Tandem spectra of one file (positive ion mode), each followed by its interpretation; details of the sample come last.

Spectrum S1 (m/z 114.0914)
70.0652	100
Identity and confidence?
Ion C6H12NO+, likely [M+H]+ of C6H11NO; structure open. (p = 0.94). RT 8.9 min.
Ranked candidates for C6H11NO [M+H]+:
- 2,4,5-trimethyl-2,5-dihydro-1,3-oxazole, CC1=NC(C)OC1C 0.26
- something else 0.74
Annotated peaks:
- 70.0652 C4H8N+

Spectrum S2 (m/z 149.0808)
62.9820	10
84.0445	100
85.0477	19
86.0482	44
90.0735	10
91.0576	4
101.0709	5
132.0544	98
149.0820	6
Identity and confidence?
Losses from the precursor: NH3 to 132.0544. Small ions: 101.0709 C4H9N2O+, 84.0445 C4H6NO+. Often a marker: 84.0445 (glutamate or glutamine fragment); isomers are possible. Formula: undetermined. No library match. RT 8.9 min.

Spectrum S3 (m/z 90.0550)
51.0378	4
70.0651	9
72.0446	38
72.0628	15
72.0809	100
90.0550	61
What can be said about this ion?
Ion C3H8NO2+, likely [M+H]+ of C3H7NO2; structure open. RT 9.0 min.

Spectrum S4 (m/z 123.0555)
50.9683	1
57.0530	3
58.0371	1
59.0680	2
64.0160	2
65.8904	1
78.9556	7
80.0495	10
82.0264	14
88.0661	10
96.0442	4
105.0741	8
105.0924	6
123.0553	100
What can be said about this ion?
Composition C6H7N2O+; not identified further. RT 9.0 min.

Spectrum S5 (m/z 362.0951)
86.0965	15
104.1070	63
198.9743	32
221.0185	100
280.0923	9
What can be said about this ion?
Small ions: 104.1070 C5H14NO+, 86.0965 C5H12N+. Often a marker: 104.1070 (choline); isomers are possible. Formula: undetermined. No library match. RT 9.0 min.

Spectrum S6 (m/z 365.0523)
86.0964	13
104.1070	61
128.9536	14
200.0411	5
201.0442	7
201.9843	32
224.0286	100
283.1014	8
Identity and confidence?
Small ions: 104.1070 C5H14NO+, 86.0964 C5H12N+. Often a marker: 104.1070 (choline); isomers are possible. Formula: undetermined. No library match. RT 9.1 min.

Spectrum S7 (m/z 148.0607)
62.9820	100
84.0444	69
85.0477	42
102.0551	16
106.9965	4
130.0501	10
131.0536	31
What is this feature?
Likely glutamic acid, NC(CCC(=O)O)C(=O)O (C5H9NO4, [M+H]+). Some main peaks are unassigned, so the spectrum may be mixed. RT 9.2 min.

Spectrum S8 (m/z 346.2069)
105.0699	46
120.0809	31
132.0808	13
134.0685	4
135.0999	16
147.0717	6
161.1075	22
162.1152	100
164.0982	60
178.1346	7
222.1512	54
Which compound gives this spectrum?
Small ions: 161.1075 C10H13N2+, 132.0808 C9H10N+, 120.0809 C8H10N+, 105.0699 C8H9+. Often a marker: 120.0809 (phenylalanine immonium); isomers are possible. Formula: undetermined. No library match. RT 9.3 min.

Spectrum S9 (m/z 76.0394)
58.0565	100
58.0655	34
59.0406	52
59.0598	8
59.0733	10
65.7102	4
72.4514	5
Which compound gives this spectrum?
Composition C2H6NO2+; not identified further. Some main peaks are unassigned, so the spectrum may be mixed. RT 9.3 min.

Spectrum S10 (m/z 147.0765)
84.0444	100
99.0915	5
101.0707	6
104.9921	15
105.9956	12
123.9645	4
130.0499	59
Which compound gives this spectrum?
[M+H]+ of C5H10N2O3; a weak lead is Glutamine, NC(=O)CCC(N)C(=O)O or something close to it. Class: Carboxylic acids and derivatives. (p = 0.55). RT 9.4 min.
Ranked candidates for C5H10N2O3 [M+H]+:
- Glutamine, NC(=O)CCC(N)C(=O)O 0.48
- something else 0.52
Annotated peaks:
- 84.0444 C4H6NO+
- 101.0707 C4H9N2O+
- 130.0499 C5H8NO3+

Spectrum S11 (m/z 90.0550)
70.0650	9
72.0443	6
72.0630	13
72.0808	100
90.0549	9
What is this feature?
Composition C3H8NO2+; not identified further. Some main peaks are unassigned, so the spectrum may be mixed. RT 9.4 min.

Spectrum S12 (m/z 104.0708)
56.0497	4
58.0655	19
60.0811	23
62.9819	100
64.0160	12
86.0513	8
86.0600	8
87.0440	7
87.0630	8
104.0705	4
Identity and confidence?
Ion C4H10NO2+, likely [M+H]+ of C4H9NO2; structure open. RT 9.4 min.

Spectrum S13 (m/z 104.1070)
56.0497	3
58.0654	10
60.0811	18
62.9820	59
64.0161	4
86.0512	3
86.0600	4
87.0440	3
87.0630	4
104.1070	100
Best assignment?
Composition C5H14NO+; not identified further. RT 9.5 min.

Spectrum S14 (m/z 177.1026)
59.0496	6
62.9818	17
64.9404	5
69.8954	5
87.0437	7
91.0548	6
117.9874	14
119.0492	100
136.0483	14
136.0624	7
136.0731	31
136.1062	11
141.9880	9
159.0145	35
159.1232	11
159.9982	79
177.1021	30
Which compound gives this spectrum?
Best ion formula, uncertain: C10H13N2O+. This spectrum alone may not be enough to confirm it. Some main peaks are unassigned, so the spectrum may be mixed. RT 9.5 min.

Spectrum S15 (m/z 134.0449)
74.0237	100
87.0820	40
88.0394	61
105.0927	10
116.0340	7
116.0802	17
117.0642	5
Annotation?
Likely Aspartic acid, NC(CC(=O)O)C(=O)O (C4H7NO4, [M+H]+). Class: Carboxylic acids and derivatives. (p = 0.88). RT 9.5 min.
Ranked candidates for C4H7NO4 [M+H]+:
- Aspartic acid, NC(CC(=O)O)C(=O)O 0.88
- something else 0.12
Annotated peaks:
- 74.0237 C2H4NO2+
- 88.0394 C3H6NO2+
- 116.0340 C4H6NO3+

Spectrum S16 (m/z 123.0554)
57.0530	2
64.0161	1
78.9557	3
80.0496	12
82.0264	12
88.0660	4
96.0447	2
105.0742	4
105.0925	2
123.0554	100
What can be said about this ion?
Composition C6H7N2O+; not identified further. RT 9.7 min.

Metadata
Organism or sample type: Mus musculus
Mass spectrometer: Q Exactive
Study design: Metabolomics of mouse bone marrow-derived macrophages grown with fully carbon-13 labeled glucose, in a study of hexokinase.
Method: Q Exactive; 13C6-glucose labelling
Material: bone marrow-derived macrophages
Project: Hexokinase BMDM Metabolomics fully labeled carbon glucose
